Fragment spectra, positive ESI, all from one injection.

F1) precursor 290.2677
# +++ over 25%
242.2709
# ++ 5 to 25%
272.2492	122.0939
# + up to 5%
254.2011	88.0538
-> Best ion formula, uncertain: C16H36NO3+. RT 330 s.

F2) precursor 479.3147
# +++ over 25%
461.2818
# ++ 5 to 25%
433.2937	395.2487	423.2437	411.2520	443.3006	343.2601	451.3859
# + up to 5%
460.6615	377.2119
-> Best ion formula, uncertain: C31H43O4+. Another ion of the same compound would help confirm this. Much of the strong signal is not assigned to this ion. RT 335 s.

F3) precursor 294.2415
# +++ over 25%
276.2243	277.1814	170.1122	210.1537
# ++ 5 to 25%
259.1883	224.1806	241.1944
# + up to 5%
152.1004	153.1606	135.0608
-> Best ion formula, uncertain: C18H32NO2+. This scan alone may not settle the call. Much of the strong signal is not assigned to this ion. RT 332 s.

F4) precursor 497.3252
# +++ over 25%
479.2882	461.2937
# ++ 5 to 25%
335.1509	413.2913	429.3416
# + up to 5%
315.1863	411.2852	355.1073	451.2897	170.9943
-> Best ion formula, uncertain: C31H45O5+. This scan alone may not settle the call. Much of the strong signal is not assigned to this ion. RT 335 s.

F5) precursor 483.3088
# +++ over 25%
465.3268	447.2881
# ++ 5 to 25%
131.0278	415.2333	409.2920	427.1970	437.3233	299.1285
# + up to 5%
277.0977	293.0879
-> Ion formula C30H43O5+; adduct and structure open. This scan alone may not settle the call. Much of the strong signal is not assigned to this ion. RT 332 s.

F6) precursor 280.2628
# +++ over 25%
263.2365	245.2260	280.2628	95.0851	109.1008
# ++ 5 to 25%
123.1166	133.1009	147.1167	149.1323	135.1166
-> Likely the lipid FA 18:2 amide (C18H33NO, [M+H]+). Confidence 0.77. RT 334 s.
Peaks: 280.2628 precursor; 263.2365 C18H31O+ (loss of NH3); 245.2260 C18H29+ (loss of H2O + NH3); 149.1323 C11H17+ (loss of C7H17NO); 147.1167 C11H15+ (loss of C7H19NO); 135.1166 C10H15+ (loss of C8H19NO); 133.1009 C10H13+ (loss of C8H21NO); 123.1166 C9H15+ (loss of C9H19NO); 109.1008 C8H13+ (loss of C10H21NO); 95.0851 C7H11+ (loss of C11H23NO)

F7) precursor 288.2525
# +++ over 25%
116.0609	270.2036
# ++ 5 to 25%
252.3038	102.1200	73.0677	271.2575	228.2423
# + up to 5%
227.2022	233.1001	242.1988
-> Best ion formula, uncertain: C16H34NO3+. Much of the strong signal is not assigned to this ion. RT 336 s.

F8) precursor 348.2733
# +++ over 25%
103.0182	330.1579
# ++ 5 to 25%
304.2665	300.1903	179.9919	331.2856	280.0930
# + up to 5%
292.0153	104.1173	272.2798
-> Best ion formula, uncertain: C18H38NO5+. This scan alone may not settle the call. Confidence 0.81. RT 337 s.

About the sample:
Source given for the study: soil microbial community
Acquired on: LTQ Orbitrap Velos Pro
Preparation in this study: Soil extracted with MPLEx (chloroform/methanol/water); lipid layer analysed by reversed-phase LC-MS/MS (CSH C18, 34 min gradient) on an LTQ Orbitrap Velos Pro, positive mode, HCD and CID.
Time: 30 min after wet-up
Method: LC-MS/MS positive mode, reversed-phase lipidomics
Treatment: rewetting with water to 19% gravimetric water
Material: arid grassland soil
Dataset: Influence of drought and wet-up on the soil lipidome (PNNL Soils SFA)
